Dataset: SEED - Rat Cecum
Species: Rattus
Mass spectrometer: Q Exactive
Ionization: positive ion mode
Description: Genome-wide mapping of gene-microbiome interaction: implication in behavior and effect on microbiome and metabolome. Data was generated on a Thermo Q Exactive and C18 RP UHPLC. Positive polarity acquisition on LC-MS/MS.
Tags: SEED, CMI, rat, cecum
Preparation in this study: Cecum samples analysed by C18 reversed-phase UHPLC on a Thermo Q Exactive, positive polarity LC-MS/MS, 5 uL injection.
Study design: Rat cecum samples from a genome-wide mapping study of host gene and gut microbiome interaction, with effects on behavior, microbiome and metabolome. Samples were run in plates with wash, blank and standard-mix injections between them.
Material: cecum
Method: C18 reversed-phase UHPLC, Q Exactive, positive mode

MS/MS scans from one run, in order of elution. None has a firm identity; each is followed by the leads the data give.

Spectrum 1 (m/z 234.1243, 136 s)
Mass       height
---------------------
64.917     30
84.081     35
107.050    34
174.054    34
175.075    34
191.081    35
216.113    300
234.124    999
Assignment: Composition C12H16N3O2+; not identified further. This scan alone may not settle the call. (p = 0.92).
Fragment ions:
m/z 84.081 C5H10N+
m/z 107.050 C7H7O+
m/z 174.054 C10H8NO2+ loss of C2H8N2
m/z 175.075 C11H11O2+ loss of CH5N3
m/z 191.081 C10H11N2O2+ loss of C2H5N
m/z 216.113 C12H14N3O+ loss of H2O
m/z 234.124 C12H16N3O2+ precursor

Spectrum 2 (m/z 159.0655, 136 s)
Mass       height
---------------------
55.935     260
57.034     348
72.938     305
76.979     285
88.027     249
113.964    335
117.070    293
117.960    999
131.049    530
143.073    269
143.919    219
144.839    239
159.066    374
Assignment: Ion formula probably C7H11O4+. This scan alone may not settle the call.

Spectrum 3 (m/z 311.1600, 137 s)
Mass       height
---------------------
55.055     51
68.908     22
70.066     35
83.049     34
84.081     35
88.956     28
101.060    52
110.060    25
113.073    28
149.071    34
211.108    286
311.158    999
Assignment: Candidate ion formulas, none certain: C15H23N2O5+ (80% of fragment height). Top candidate: [M+H]+ of C15H22N2O5. Under C15H23N2O5+: fragment formulas: 211.108 C10H15N2O3+, 149.071 C8H9N2O+, 110.060 C6H8NO+, 101.060 C5H9O2+, 84.081 C5H10N+, 83.049 C5H7O+, 70.066 C4H8N+, 55.055 C4H7+.
